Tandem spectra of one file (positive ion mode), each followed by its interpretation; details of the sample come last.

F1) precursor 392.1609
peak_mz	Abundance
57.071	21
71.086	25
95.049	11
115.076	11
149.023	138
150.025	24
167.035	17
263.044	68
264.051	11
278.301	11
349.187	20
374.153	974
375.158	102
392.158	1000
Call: Losses from the precursor: H2O to 374.153. Candidate ion formulas, none certain: C17H27N3NaO4S+, score 0.15. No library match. Retention time: 495 s. CE 30.

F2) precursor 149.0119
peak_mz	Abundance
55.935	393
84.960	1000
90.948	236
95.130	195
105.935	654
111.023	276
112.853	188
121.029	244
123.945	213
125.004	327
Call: Likely inorganic or metal-containing ion. Retention time: 497 s. CE 30.

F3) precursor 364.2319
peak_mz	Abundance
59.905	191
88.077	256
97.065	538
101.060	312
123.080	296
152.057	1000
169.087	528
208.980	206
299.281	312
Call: Low-mass fragments fit 101.060 C5H9O2+, 97.065 C6H9O+. Formula: undetermined. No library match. Retention time: 497 s. CE 30.

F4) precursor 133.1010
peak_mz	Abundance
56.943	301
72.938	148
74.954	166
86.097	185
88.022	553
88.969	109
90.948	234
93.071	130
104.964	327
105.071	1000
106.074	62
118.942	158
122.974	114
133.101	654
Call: Losses from the precursor: C2H4 to 105.071. Low-mass fragments fit 105.071 C8H9+, 93.071 C7H9+. Formula: undetermined. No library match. Retention time: 497 s. CE 30.

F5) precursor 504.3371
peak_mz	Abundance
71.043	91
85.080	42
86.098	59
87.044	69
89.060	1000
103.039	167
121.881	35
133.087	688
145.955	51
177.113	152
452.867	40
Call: Tentatively CCOCCOCCOCCOCCOCCOCCOCCOCCOCCOCCO (C22H46O11, [M+NH4]+). Class: Organooxygen compounds. Retention time: 497 s. CE 30.
Peak formulas, by exact mass: 177.113 C8H17O4+ | 133.087 C6H13O3+ | 103.039 C4H7O3+ | 89.060 C4H9O2+ | 87.044 C4H7O2+
Candidates for C22H46O11 [M+NH4]+, with the chance of each: CCOCCOCCOCCOCCOCCOCCOCCOCCOCCOCCO (0.61) | OCCOCCOCCOCCOCCCCOCCOCCOCCOCCOCCO (0.03) | other (0.36)

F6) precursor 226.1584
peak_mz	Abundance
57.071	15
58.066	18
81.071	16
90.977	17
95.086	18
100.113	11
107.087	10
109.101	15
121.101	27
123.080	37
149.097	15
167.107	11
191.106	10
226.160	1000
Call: Best ion formula, uncertain: C16H20N+. Retention time: 498 s. CE 30.

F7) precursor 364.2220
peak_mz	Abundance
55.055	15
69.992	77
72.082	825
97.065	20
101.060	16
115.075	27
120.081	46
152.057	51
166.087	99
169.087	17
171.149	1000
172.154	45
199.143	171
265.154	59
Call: Likely Val-Val-Phe, CC(C)C(N)C(=O)NC(C(=O)NC(Cc1ccccc1)C(=O)O)C(C)C or a close isomer (C19H29N3O4, [M+H]+). Retention time: 501 s. CE 30.
Peak formulas, by exact mass: 171.149 C9H19N2O+ | 166.087 C9H12NO2+ | 120.081 C8H10N+ | 72.082 C4H10N+ | 69.992 C2NO2+
Candidates for C19H29N3O4 [M+H]+, with the chance of each: Val-Val-Phe, CC(C)C(N)C(=O)NC(C(=O)NC(Cc1ccccc1)C(=O)O)C(C)C (0.75) | other (0.25)

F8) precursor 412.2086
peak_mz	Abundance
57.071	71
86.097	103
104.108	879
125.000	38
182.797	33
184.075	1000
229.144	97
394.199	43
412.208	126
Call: Tentatively the lipid LPC 9:1;O (C17H34NO8P, [M+H]+). Retention time: 501 s. CE 30.
Peak formulas, by exact mass: 412.208 C17H35NO8P+ (precursor) | 394.199 C17H33NO7P+ loss of H2O | 229.144 C12H21O4+ | 184.075 C5H15NO4P+ | 104.108 C5H14NO+ | 86.097 C5H12N+ | 57.071 C4H9+

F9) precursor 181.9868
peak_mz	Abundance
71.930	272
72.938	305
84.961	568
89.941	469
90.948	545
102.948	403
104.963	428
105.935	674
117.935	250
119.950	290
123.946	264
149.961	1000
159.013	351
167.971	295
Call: Likely inorganic or metal-containing ion. Retention time: 502 s. CE 30.

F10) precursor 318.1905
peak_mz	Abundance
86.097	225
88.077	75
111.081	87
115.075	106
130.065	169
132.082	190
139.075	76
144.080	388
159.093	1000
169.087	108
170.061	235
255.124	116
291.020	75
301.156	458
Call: Best ion formula, uncertain: C15H28NO6+. This scan alone may not settle the call. Retention time: 503 s. CE 30.
Peak formulas, by exact mass: 255.124 C13H19O5+ loss of C2H9NO | 170.061 C11H8NO+ | 169.087 C9H13O3+ | 144.080 C10H10N+ | 139.075 C8H11O2+ | 132.082 C9H10N+ | 130.065 C9H8N+ | 115.075 C6H11O2+ | 111.081 C7H11O+ | 86.097 C5H12N+

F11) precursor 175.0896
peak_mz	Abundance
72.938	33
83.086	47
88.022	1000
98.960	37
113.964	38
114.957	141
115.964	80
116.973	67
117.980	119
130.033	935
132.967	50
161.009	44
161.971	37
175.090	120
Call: Ion C7H15N2OS+, likely [M+H]+ of C7H14N2OS; structure open. Retention time: 504 s. CE 30.
Peak formulas, by exact mass: 175.090 C7H15N2OS+ (precursor) | 130.033 C5H8NOS+ loss of C2H7N | 88.022 C3H6NS+ loss of C4H9NO | 83.086 C6H11+ loss of CH4N2OS
Candidates for C7H14N2OS [M+H]+, with the chance of each: N,N-dimethylmorpholine-4-carbothioamide, CN(C)C(=S)N1CCOCC1 (0.36) | other (0.64)

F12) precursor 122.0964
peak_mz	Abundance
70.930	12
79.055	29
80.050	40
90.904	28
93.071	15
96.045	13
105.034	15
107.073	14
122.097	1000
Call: Best ion formula, uncertain: C8H12N+. Retention time: 505 s. CE 30.
Peak formulas, by exact mass: 122.097 C8H12N+ (precursor) | 107.073 C7H9N+• | 93.071 C7H9+ loss of CH3N | 80.050 C5H6N+ loss of C3H6 | 79.055 C6H7+ loss of C2H5N

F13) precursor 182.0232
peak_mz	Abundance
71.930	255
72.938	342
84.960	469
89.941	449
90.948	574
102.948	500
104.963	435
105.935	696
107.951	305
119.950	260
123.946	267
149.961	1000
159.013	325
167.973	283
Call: Likely inorganic or metal-containing ion. Retention time: 505 s. CE 30.

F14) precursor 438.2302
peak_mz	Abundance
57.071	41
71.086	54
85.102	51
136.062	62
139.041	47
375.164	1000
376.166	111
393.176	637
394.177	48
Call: Low-mass fragments fit 136.062 C5H6N5+, 85.102 C6H13+, 71.086 C5H11+. Formula: undetermined. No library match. Retention time: 505 s. CE 30.

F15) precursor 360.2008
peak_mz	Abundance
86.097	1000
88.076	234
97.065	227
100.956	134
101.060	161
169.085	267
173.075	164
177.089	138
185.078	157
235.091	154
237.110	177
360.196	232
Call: Best ion formula, uncertain: C17H30NO7+. This scan alone may not settle the call. Retention time: 505 s. CE 30.
Peak formulas, by exact mass: 101.060 C5H9O2+ | 97.065 C6H9O+ | 88.076 C4H10NO+ | 86.097 C5H12N+

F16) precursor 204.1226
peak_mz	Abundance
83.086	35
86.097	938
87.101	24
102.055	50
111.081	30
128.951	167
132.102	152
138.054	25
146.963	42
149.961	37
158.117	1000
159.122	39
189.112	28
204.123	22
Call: The ion is C9H18NO4+. Class: Carboxylic acids and derivatives. This scan alone may not settle the call. Retention time: 506 s. CE 30.
Peak formulas, by exact mass: 204.123 C9H18NO4+ (precursor) | 158.117 C8H16NO2+ loss of CH2O2 | 132.102 C6H14NO2+ loss of C3H4O2 | 102.055 C4H8NO2+ | 86.097 C5H12N+

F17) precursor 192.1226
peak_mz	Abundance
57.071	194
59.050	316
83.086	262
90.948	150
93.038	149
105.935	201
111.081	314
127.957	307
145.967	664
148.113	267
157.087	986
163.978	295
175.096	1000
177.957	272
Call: Best ion formula, uncertain: C8H18NO4+. The call may need more than this one scan. Retention time: 507 s. CE 30.

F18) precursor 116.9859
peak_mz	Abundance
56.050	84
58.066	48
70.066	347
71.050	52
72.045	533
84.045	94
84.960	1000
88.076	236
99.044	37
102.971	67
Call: Losses from the precursor: CH4O to 84.960. Formula: undetermined. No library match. Retention time: 507 s. CE 30.

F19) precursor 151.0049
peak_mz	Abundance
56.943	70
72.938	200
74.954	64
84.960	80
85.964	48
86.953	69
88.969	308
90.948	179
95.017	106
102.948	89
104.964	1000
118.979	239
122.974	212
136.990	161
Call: Likely inorganic or metal-containing ion. Retention time: 507 s. CE 30.

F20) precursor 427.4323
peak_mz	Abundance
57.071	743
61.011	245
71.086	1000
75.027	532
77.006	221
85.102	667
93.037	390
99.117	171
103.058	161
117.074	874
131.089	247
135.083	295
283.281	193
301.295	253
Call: Low-mass fragments fit 99.117 C7H15+, 85.102 C6H13+, 71.086 C5H11+. Formula: undetermined. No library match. Retention time: 508 s. CE 30.

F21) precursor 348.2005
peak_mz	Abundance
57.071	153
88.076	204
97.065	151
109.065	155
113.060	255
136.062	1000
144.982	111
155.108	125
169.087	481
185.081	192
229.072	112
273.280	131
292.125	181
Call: Best ion formula, uncertain: C16H30NO7+. The call may need more than this one scan. Retention time: 510 s. CE 30.
Peak formulas, by exact mass: 185.081 C9H13O4+ | 169.087 C9H13O3+ | 155.108 C9H15O2+ | 113.060 C6H9O2+ | 109.065 C7H9O+ | 97.065 C6H9O+ | 57.071 C4H9+

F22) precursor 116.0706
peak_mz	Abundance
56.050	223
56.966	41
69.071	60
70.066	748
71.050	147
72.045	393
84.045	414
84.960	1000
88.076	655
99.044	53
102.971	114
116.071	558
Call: Ion C5H10NO2+, likely [M+H]+ of C5H9NO2; structure open. Retention time: 510 s. CE 30.
Peak formulas, by exact mass: 116.071 C5H10NO2+ (precursor) | 99.044 C5H7O2+ loss of NH3 | 88.076 C4H10NO+ loss of CO | 84.045 C4H6NO+ loss of CH4O | 72.045 C3H6NO+ loss of C2H4O | 71.050 C4H7O+ loss of CH3NO | 70.066 C4H8N+ loss of CH2O2 | 56.050 C3H6N+ loss of C2H4O2

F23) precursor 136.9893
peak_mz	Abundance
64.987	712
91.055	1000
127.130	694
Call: Reads as iron adduct ion (FeC2H9O3+). This scan alone may not settle the call. Retention time: 510 s. CE 30.

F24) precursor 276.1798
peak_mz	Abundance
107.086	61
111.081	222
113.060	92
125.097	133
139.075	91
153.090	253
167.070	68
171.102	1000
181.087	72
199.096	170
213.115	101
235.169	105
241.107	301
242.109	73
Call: Ion C13H26NO5+, likely [M+NH4]+ of C13H22O5; structure open. Retention time: 512 s. CE 30.
Peak formulas, by exact mass: 181.087 C10H13O3+ loss of C3H13NO2 | 171.102 C9H15O3+ | 139.075 C8H11O2+ | 125.097 C8H13O+ | 113.060 C6H9O2+ | 111.081 C7H11O+ | 107.086 C8H11+

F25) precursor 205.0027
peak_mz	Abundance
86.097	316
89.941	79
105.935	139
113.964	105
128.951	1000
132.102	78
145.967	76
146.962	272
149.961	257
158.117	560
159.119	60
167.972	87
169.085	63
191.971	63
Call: Reads as iron adduct ion (FeC5H11NO4+). Retention time: 512 s. CE 30.

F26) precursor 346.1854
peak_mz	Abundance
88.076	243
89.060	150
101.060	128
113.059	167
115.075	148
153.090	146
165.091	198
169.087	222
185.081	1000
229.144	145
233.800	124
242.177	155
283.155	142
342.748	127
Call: The ion is C16H28NO7+. This scan alone may not settle the call. Retention time: 513 s. CE 30.
Peak formulas, by exact mass: 283.155 C15H23O5+ loss of CH5NO2 | 242.177 C13H24NO3+ | 229.144 C12H21O4+ | 185.081 C9H13O4+ | 169.087 C9H13O3+ | 165.091 C10H13O2+ | 115.075 C6H11O2+ | 101.060 C5H9O2+ | 89.060 C4H9O2+

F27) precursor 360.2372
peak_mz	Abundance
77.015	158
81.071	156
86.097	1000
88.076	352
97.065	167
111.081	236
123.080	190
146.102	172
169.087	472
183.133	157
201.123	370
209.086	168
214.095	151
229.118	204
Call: Best ion formula, uncertain: C18H34NO6+. Retention time: 514 s. CE 30.
Peak formulas, by exact mass: 169.087 C9H13O3+ | 123.080 C8H11O+ | 111.081 C7H11O+ | 97.065 C6H9O+ | 88.076 C4H10NO+ | 86.097 C5H12N+
Candidates for C18H33NO6 [M+H]+, with the chance of each: CCC(C)C(C(=O)O)N(C(=O)CCCCCO)C(=O)CCCCCO (0.27) | CC(C)CC(C(=O)O)N(C(=O)CCCCCO)C(=O)CCCCCO (in silico) (0.03) | other (0.70)

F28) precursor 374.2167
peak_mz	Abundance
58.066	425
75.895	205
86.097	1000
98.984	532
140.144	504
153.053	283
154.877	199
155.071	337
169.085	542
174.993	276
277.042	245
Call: Best ion formula, uncertain: C18H32NO7+. This scan alone may not settle the call. Retention time: 515 s. CE 30.

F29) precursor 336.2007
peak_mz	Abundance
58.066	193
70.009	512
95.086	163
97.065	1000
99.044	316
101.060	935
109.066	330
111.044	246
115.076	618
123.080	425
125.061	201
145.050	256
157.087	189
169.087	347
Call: Ion C15H30NO7+, likely [M+NH4]+ of C15H26O7; structure open. Retention time: 515 s. CE 30.
Peak formulas, by exact mass: 169.087 C9H13O3+ | 157.087 C8H13O3+ | 145.050 C6H9O4+ | 125.061 C7H9O2+ | 123.080 C8H11O+ | 115.076 C6H11O2+ | 111.044 C6H7O2+ | 109.066 C7H9O+ | 101.060 C5H9O2+ | 99.044 C5H7O2+ | 97.065 C6H9O+ | 95.086 C7H11+

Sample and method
Species: Homo sapiens
Mass spectrometer: Agilent 6545 QTOF
Run details: material: breast cancer cells; strain: MDA-MB-231; genotype: control (empty vector); extract: 80% methanol; chromatography: Reversed phase; Agilent InfityLab Poroshell 120 SB-C18 (100 x 2.1mm, 2.7um)
Project: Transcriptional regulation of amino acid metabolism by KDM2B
